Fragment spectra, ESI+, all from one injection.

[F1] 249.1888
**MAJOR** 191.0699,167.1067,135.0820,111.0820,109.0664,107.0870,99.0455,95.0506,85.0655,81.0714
Tentative composition C12H26NO4+. What was isolated is the M+1 isotope of that ion. tR 89 s.

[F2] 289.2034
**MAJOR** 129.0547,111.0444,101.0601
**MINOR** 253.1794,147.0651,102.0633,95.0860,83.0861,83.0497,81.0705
Low-mass fragments fit 95.0860 C7H11+, 83.0861 C6H11+, 83.0497 C5H7O+, 81.0705 C6H9+. No confident formula. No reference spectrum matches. tR 244 s.

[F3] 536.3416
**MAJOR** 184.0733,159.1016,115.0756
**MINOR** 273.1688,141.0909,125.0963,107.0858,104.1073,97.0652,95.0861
Low-mass fragments fit 159.1016 C8H15O3+, 141.0909 C8H13O2+, 115.0756 C6H11O2+, 107.0858 C8H11+, 104.1073 C5H14NO+, 97.0652 C6H9O+, 95.0861 C7H11+. Often a marker: 104.1073 (choline); isomers are possible. No confident formula. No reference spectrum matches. tR 278 s.

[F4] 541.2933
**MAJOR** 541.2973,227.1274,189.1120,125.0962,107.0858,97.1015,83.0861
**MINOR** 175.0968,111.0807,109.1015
Low-mass fragments fit 111.0807 C7H11O+, 109.1015 C8H13+, 107.0858 C8H11+, 97.1015 C7H13+, 83.0861 C6H11+. Ranked ion formulas (unconfirmed): C27H45N2O7S+ 0.23; C35H41O5+ 0.12. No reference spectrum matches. tR 278 s.

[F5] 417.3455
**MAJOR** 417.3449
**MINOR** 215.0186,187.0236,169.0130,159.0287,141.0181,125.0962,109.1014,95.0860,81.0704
The ion is C24H46N2NaO2+. Another ion of the same compound would help confirm this. tR 303 s.
Peak assignments: 81.0704 = C6H9+ | 95.0860 = C7H11+ | 109.1014 = C8H13+ | 417.3449 = precursor

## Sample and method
Listed for the study as a whole: Homo sapiens, environmental samples
MS platform: Orbitrap (Q-Exactive)
Preparation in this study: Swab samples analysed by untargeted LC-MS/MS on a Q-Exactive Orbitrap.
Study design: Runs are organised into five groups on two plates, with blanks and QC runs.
Material: swab
MassIVE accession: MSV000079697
